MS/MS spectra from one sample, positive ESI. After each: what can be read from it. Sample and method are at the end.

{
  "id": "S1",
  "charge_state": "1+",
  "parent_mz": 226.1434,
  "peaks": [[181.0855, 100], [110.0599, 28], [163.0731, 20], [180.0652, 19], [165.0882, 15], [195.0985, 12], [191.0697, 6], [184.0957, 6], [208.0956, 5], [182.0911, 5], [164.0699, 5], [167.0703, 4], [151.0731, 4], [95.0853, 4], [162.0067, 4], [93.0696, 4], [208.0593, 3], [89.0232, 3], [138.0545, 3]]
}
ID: Ion formula probably C12H20NO3+. Elutes at 61 s.
Annotated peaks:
  110.0599 = C6H8NO+ (C6H12O2 lost)
  164.0699 = C9H10NO2+ (C3H10O lost)
  167.0703 = C9H11O3+ (C3H9N lost)
  181.0855 = C10H13O3+ (C2H7N lost)
  184.0957 = C9H14NO3+ (C3H6 lost)

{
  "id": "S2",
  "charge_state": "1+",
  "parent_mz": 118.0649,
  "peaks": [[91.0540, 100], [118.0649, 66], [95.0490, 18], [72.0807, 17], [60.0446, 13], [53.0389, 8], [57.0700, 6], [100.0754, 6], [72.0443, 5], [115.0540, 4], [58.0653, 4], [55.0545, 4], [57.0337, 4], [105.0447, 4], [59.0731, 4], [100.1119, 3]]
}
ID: Ion formula probably C8H8N+. A better scan would help confirm this. Elutes at 66 s.
Annotated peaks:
  53.0389 = C4H5+ (C4H3N lost)
  91.0540 = C7H7+ (HCN lost)
  118.0649 = C8H8N+ (precursor)

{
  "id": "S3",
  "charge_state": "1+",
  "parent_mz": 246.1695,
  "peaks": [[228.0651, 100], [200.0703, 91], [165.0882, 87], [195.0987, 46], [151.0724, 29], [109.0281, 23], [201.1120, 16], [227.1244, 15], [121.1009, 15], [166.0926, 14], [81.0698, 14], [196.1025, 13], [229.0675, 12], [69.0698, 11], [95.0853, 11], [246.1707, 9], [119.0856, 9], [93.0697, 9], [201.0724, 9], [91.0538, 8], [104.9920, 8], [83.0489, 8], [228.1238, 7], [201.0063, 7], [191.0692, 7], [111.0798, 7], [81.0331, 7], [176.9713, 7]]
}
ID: Ion formula probably C12H24NO4+. A better scan would help confirm this. Much of the strong signal is not assigned to this ion. Elutes at 68 s.

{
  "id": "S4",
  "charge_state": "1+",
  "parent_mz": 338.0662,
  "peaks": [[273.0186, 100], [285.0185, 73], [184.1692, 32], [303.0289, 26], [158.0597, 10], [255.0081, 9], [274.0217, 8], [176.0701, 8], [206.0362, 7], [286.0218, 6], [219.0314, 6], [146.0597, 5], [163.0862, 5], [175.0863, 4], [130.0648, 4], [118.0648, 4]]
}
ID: C12H18Cl2N3O4+; most likely C12H14Cl2N2O4 as [M+NH4]+. No structure assigned. Likely class: Benzene and substituted derivatives. Elutes at 63 s.
Ranked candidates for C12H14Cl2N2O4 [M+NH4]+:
  NC(=O)c1ccc(C(O)C(CO)NC(=O)C(Cl)Cl)cc1 18%
  O=CNc1ccc(C(O)C(CO)NC(=O)C(Cl)Cl)cc1 (in silico) 12%
  not listed 70%
Annotated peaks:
  146.0597 = C9H8NO+ (C3H10Cl2N2O3 lost)
  158.0597 = C10H8NO+ (C2H10Cl2N2O3 lost)
  163.0862 = C9H11N2O+ (C3H7Cl2NO3 lost)
  175.0863 = C10H11N2O+ (C2H7Cl2NO3 lost)
  176.0701 = C10H10NO2+ (C2H8Cl2N2O2 lost)
  206.0362 = C11H9ClNO+ (CH9ClN2O3 lost)
  219.0314 = C11H8ClN2O+ (CH10ClNO3 lost)
  255.0081 = C11H9Cl2N2O+ (CH9NO3 lost)
  273.0186 = C11H11Cl2N2O2+ (CH7NO2 lost)
  285.0185 = C12H11Cl2N2O2+ (2 H2O + NH3 lost)
  303.0289 = C12H13Cl2N2O3+ (H2O + NH3 lost)

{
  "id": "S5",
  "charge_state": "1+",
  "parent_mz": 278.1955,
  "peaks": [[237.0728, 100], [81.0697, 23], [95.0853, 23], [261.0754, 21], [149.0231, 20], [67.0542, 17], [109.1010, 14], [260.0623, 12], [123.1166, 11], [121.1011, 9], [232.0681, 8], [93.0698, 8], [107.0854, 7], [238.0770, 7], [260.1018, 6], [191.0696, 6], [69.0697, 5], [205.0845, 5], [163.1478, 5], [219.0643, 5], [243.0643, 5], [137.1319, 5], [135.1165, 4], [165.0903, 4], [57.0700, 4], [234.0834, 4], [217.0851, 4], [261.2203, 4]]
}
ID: Ion formula probably C13H28NO5+. This ion alone may not settle the call. Much of the strong signal is not assigned to this ion. Elutes at 66 s.

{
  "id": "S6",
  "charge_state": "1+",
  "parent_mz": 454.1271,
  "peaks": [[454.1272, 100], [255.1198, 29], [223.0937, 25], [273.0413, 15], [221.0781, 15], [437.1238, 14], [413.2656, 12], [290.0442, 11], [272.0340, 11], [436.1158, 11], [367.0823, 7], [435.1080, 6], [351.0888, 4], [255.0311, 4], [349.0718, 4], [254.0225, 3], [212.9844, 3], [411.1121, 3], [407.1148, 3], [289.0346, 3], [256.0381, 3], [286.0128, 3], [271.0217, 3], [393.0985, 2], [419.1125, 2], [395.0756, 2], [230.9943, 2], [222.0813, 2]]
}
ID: Neutral losses: H2O to 436.1158. Elutes at 72 s.

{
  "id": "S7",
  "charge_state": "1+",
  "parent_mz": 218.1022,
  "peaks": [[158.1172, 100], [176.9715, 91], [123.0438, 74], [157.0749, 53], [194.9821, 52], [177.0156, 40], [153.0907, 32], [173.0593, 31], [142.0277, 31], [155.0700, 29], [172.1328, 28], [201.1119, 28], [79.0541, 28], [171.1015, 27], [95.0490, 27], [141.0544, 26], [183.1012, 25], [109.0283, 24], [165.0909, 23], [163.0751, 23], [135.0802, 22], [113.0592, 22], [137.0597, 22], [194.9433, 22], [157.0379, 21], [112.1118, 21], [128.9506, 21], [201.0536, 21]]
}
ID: Ion formula probably C9H16NO5+. Elutes at 64 s.

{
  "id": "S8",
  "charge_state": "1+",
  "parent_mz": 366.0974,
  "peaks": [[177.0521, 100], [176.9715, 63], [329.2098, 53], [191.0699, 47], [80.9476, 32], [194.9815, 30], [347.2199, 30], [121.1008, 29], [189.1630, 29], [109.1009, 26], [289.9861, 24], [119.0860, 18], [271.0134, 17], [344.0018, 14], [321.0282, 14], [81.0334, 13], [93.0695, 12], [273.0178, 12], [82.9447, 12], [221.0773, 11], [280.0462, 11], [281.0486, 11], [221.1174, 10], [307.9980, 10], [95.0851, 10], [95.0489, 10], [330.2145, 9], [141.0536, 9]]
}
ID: Fragments with one fitting formula: 121.1008 C9H13+, 109.1009 C8H13+, 95.0851 C7H11+, 95.0489 C6H7O+, 93.0695 C7H9+, 81.0334 C5H5O+. Elutes at 64 s.

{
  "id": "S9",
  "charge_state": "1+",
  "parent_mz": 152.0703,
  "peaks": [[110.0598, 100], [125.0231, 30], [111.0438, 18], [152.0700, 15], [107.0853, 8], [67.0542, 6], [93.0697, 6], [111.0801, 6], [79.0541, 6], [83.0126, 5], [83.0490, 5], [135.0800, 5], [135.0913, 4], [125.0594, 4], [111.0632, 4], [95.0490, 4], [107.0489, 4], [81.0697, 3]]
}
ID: Tentatively Acetaminophen, CC(=O)Nc1ccc(O)cc1 (C8H9NO2, [M+H]+). Elutes at 74 s.
Ranked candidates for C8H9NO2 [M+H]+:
  Acetaminophen, CC(=O)Nc1ccc(O)cc1 50%
  3-Acetamidophenol, CC(=O)Nc1cccc(O)c1 13%
  N-(6-oxocyclohexa-1,4-dien-1-yl)acetamide, CC(=O)NC1=CCC=CC1=O 3%
  not listed 34%
Annotated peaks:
  67.0542 = C5H7+ (C3H3NO2 lost)
  79.0541 = C6H7+ (C2H3NO2 lost)
  83.0126 = C4H3O2+ (C4H7N lost)
  83.0490 = C5H7O+ (C3H3NO lost)
  93.0697 = C7H9+ (CHNO2 lost)
  110.0598 = C6H8NO+ (C2H2O lost)
  111.0438 = C6H7O2+ (C2H3N lost)
  125.0594 = C7H9O2+ (HCN lost)
  152.0700 = C8H10NO2+ (precursor)

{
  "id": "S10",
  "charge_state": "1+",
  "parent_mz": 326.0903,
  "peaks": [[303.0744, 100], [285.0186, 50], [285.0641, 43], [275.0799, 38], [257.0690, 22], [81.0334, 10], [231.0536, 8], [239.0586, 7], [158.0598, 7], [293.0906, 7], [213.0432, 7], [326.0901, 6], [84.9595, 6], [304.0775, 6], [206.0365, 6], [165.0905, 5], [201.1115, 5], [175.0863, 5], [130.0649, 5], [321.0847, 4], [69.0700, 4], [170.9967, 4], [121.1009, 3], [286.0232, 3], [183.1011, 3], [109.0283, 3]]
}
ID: Reads as metal adduct ion. Elutes at 69 s.

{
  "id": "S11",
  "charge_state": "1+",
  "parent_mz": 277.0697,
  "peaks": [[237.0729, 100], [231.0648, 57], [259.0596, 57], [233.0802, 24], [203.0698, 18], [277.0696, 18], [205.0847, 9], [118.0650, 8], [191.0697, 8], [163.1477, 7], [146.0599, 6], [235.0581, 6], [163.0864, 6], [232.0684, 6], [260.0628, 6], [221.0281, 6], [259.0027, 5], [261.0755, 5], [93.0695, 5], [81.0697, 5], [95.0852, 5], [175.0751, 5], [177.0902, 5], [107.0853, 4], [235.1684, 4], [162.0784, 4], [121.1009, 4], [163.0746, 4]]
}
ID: C14H13O6+; most likely C14H12O6 as [M+H]+. No structure assigned. Elutes at 62 s.
Annotated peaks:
  81.0697 = C6H9+ (C8H4O6 lost)
  93.0695 = C7H9+ (C7H4O6 lost)
  175.0751 = C11H11O2+ (C3H2O4 lost)
  177.0902 = C11H13O2+ (C3O4 lost)
  191.0697 = C11H11O3+ (C3H2O3 lost)
  203.0698 = C12H11O3+ (C2H2O3 lost)
  205.0847 = C12H13O3+ (C2O3 lost)
  231.0648 = C13H11O4+ (CH2O2 lost)
  233.0802 = C13H13O4+ (CO2 lost)
  259.0596 = C14H11O5+ (H2O lost)
  277.0696 = C14H13O6+ (precursor)

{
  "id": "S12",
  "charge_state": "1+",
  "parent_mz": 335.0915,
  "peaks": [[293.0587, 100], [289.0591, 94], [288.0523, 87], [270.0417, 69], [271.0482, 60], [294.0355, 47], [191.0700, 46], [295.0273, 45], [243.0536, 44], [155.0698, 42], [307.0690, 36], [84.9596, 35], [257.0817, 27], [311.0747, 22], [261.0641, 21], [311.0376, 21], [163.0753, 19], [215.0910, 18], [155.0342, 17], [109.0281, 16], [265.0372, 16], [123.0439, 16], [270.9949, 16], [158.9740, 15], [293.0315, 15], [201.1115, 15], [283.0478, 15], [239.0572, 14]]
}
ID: Reads as metal adduct ion. Elutes at 63 s.

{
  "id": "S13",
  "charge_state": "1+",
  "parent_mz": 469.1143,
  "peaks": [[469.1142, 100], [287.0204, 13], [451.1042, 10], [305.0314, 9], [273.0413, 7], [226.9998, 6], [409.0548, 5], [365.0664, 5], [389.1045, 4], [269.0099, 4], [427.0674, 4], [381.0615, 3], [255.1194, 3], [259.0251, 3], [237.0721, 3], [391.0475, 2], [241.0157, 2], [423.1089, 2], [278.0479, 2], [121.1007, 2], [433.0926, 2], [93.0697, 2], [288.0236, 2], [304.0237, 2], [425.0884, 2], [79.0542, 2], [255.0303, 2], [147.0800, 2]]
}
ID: Neutral losses: H2O to 451.1042, 2 H2O to 433.0926, C3H6 to 427.0674, CH2O2 to 423.1089. Fragments with one fitting formula: 121.1007 C9H13+, 93.0697 C7H9+, 79.0542 C6H7+. Elutes at 63 s.

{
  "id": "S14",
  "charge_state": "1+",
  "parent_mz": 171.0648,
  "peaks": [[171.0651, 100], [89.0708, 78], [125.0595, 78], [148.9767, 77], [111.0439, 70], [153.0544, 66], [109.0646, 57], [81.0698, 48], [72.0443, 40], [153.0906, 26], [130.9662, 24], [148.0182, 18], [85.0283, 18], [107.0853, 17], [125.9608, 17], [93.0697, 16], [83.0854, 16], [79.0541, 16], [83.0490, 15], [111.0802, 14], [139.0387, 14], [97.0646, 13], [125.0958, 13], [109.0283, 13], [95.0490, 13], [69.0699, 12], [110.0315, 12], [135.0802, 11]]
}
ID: C8H11O4+; most likely C8H10O4 as [M+H]+. No structure assigned. Elutes at 67 s.
Annotated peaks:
  69.0699 = C5H9+ (C3H2O4 lost)
  79.0541 = C6H7+ (C2H4O4 lost)
  81.0698 = C6H9+ (C2H2O4 lost)
  83.0490 = C5H7O+ (C3H4O3 lost)
  83.0854 = C6H11+ (C2O4 lost)
  85.0283 = C4H5O2+ (C4H6O2 lost)
  93.0697 = C7H9+ (CH2O4 lost)
  95.0490 = C6H7O+ (C2H4O3 lost)
  97.0646 = C6H9O+ (C2H2O3 lost)
  109.0283 = C6H5O2+ (C2H6O2 lost)
  109.0646 = C7H9O+ (CH2O3 lost)
  111.0439 = C6H7O2+ (C2H4O2 lost)
  125.0595 = C7H9O2+ (CH2O2 lost)
  139.0387 = C7H7O3+ (CH4O lost)
  153.0544 = C8H9O3+ (H2O lost)
  171.0651 = C8H11O4+ (precursor)

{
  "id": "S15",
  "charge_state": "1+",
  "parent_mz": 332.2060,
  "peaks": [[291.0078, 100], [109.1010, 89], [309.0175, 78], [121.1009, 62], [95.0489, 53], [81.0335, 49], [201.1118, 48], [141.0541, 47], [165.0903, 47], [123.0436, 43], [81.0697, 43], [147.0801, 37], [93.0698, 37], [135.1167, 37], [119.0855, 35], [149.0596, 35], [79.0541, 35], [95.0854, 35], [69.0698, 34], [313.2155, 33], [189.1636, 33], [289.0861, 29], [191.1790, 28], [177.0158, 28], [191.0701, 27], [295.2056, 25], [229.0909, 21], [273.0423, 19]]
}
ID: C16H30NO6+; most likely C16H26O6 as [M+NH4]+. No structure assigned. A better scan would help confirm this. Elutes at 75 s.
Annotated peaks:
  69.0698 = C5H9+
  79.0541 = C6H7+
  81.0335 = C5H5O+
  81.0697 = C6H9+
  93.0698 = C7H9+
  95.0489 = C6H7O+
  95.0854 = C7H11+
  109.1010 = C8H13+
  119.0855 = C9H11+
  121.1009 = C9H13+
  123.0436 = C7H7O2+
  135.1167 = C10H15+ (C6H15NO6 lost)
  141.0541 = C7H9O3+ (C9H21NO3 lost)
  147.0801 = C10H11O+ (C6H19NO5 lost)
  149.0596 = C9H9O2+ (C7H21NO4 lost)
  165.0903 = C10H13O2+ (C6H17NO4 lost)
  189.1636 = C14H21+ (C2H9NO6 lost)
  191.1790 = C14H23+ (C2H7NO6 lost)
  201.1118 = C10H17O4+ (C6H13NO2 lost)

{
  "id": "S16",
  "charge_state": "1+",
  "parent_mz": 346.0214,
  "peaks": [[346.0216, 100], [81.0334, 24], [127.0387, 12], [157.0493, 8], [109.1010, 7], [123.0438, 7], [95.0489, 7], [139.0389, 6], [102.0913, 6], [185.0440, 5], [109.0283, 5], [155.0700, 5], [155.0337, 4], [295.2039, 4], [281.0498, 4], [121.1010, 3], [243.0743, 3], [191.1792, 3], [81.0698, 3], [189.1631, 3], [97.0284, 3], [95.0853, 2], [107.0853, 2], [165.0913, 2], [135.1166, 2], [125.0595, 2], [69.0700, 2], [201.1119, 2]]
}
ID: Fragments with one fitting formula: 157.0493 C7H9O4+, 155.0700 C8H11O3+, 155.0337 C7H7O4+, 139.0389 C7H7O3+, 135.1166 C10H15+, 127.0387 C6H7O3+, 125.0595 C7H9O2+, 123.0438 C7H7O2+, 121.1010 C9H13+, 109.1010 C8H13+, 109.0283 C6H5O2+, 107.0853 C8H11+, 102.0913 C5H12NO+, 97.0284 C5H5O2+, 95.0853 C7H11+, 95.0489 C6H7O+, 81.0698 C6H9+, 81.0334 C5H5O+, 69.0700 C5H9+. Elutes at 71 s.

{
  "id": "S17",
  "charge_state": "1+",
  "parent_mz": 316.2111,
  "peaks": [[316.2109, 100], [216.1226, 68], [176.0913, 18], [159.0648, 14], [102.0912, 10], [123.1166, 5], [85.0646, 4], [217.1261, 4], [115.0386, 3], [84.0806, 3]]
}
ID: Tentatively COC(=O)CCC(=O)OCCN1C(C)(C)CC(O)CC1(C)C (C16H29NO5, [M+H]+). Elutes at 65 s.
Ranked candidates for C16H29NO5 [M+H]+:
  COC(=O)CCC(=O)OCCN1C(C)(C)CC(O)CC1(C)C 66%
  C=C(CC(=O)OC)OOCCN1C(C)(C)CC(O)CC1(C)C 6%
  COC(=O)CCC(=O)OCCN1C(C)(C)CCC(O)C1(C)C 3%
  not listed 25%
Annotated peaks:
  85.0646 = C5H9O+
  102.0912 = C5H12NO+
  115.0386 = C5H7O3+
  123.1166 = C9H15+ (C7H15NO5 lost)
  159.0648 = C7H11O4+ (C9H19NO lost)
  176.0913 = C7H14NO4+ (C9H16O lost)
  216.1226 = C10H18NO4+ (C6H12O lost)
  316.2109 = C16H30NO5+ (precursor)

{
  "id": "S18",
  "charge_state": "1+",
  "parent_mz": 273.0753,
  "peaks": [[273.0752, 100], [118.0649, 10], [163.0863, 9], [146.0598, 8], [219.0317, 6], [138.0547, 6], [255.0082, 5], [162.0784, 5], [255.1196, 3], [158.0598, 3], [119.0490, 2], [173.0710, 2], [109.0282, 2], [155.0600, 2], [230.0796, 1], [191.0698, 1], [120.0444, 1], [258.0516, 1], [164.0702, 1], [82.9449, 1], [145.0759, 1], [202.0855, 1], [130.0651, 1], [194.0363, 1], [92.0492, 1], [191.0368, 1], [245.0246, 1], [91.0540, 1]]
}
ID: Reads as calcium adduct ion (CaC9H17N2O5+). Elutes at 71 s.

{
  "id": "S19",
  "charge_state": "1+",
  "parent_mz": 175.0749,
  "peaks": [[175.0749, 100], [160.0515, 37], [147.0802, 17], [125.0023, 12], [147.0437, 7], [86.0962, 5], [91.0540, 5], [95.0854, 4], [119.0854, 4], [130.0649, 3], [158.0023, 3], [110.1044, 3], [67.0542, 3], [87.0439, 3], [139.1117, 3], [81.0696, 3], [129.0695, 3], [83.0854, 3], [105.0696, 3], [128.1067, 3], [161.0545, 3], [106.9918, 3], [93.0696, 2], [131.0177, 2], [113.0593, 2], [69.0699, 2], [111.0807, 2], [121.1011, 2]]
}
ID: Neutral losses: CO to 147.0802, C2H4 to 147.0437. Fragments with one fitting formula: 130.0649 C9H8N+, 129.0695 C10H9+, 128.1067 C7H14NO+, 119.0854 C9H11+, 111.0807 C7H11O+, 105.0696 C8H9+, 95.0854 C7H11+, 93.0696 C7H9+, 91.0540 C7H7+, 86.0962 C5H12N+, 81.0696 C6H9+, 69.0699 C5H9+, 67.0542 C5H7+. Elutes at 73 s.

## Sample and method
Species: Alternaria
Instrument: Q Exactive
Preparation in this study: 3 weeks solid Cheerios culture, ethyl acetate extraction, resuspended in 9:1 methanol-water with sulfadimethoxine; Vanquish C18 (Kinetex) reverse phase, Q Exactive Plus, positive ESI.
Material: fungal culture extract
Method: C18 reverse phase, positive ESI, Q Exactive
Extract: ethyl acetate
Time: 3 weeks
Study: Chemical and Genetic Fungal Diversity
Keywords: LCMS, ALTERNARIA
